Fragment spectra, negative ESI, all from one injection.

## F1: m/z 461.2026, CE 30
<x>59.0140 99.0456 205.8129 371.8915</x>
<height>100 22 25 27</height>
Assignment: Ion formula probably C21H33O11-. Confidence 0.64. The spectrum may be mixed. It comes off at 1798 s.
Peaks: 99.0456: C5H7O2- | 59.0140: C2H3O2-

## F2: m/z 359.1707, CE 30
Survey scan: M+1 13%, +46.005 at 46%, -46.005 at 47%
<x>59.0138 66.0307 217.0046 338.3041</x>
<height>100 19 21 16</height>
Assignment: Ion formula probably C17H27O8-. Confidence 0.83. It comes off at 1799 s.
Peaks: 59.0138: C2H3O2-

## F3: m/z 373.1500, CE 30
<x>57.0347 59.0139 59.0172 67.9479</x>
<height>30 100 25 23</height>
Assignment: Ion formula probably C17H25O9-. Confidence 0.85. The spectrum may be mixed. It comes off at 1798 s.
Peaks: 59.0139: C2H3O2- | 57.0347: C3H5O-

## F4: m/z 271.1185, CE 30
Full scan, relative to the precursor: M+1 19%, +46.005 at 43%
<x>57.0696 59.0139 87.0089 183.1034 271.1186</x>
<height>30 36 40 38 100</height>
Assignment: Ion formula probably C13H19O6-. Confidence 0.89. It comes off at 1799 s.
Peaks: 271.1186: C13H19O6- precursor | 183.1034: C10H15O3- | 87.0089: C3H3O3- | 59.0139: C2H3O2-

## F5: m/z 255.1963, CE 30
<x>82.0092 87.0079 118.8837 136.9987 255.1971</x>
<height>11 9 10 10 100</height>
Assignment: Ion formula probably C15H27O3-. The spectrum may be mixed. It comes off at 1799 s.

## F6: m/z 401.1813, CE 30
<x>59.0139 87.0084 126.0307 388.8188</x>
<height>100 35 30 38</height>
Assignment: Composition C19H29O9-; not identified further. A better scan would help confirm this. Confidence 0.91. The spectrum may be mixed. It comes off at 1800 s.
Peaks: 87.0084: C3H3O3- | 59.0139: C2H3O2-

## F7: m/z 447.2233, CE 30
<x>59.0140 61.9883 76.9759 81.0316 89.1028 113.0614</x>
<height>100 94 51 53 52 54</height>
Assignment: Composition C21H35O10-; not identified further. A better scan would help confirm this. Much of the strong signal is not assigned to this ion. The spectrum may be mixed. It comes off at 1798 s.

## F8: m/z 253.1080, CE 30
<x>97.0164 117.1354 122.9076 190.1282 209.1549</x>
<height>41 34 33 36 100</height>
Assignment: Ion formula probably C13H17O5-. Another ion of the same compound would help confirm this. The spectrum may be mixed. It comes off at 1800 s.

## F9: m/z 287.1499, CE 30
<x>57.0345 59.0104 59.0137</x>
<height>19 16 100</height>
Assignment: Ion formula probably C14H23O6-. Confidence 0.70. The spectrum may be mixed. It comes off at 1800 s.
Peaks: 59.0137: C2H3O2- | 57.0345: C3H5O-

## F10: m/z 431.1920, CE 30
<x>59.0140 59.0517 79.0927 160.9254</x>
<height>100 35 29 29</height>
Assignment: Ion formula probably C20H31O10-. Confidence 0.54. The spectrum may be mixed. It comes off at 1799 s.
Peaks: 59.0140: C2H3O2-

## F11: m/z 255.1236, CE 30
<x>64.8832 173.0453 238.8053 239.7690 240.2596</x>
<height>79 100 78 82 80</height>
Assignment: Ion formula probably C13H19O5-. A better scan would help confirm this. The spectrum may be mixed. It comes off at 1798 s.

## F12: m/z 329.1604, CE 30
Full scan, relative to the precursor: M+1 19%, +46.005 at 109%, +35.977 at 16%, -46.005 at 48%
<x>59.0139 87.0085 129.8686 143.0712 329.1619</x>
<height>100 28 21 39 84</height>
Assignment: Ion formula probably C16H25O7-. A better scan would help confirm this. Confidence 0.83. It comes off at 1799 s.
Peaks: 329.1619: C16H25O7- precursor | 143.0712: C7H11O3- | 87.0085: C3H3O3- | 59.0139: C2H3O2-

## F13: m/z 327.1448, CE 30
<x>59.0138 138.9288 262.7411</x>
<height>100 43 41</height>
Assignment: Ion formula probably C16H23O7-. A better scan would help confirm this. Confidence 0.83. The spectrum may be mixed. It comes off at 1798 s.
Peaks: 59.0138: C2H3O2-

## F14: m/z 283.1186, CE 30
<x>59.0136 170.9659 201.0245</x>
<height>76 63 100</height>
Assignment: Ion formula probably C14H19O6-. A better scan would help confirm this. The spectrum may be mixed. It comes off at 1799 s.

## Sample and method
Source: Caenorhabditis elegans
Acquired on: Thermo Orbitrap ID-X Tribrid
Preparation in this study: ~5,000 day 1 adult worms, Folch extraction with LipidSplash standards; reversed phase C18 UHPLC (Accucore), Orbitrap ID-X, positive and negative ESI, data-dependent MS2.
Genotype: osm-8(dr170) mutant
Medium: NGM plates with OP50, 51 mM NaCl
Method: negative mode lipidomics, C18
Time: day 1 adult
Material: whole worms (day 1 adults)
Project: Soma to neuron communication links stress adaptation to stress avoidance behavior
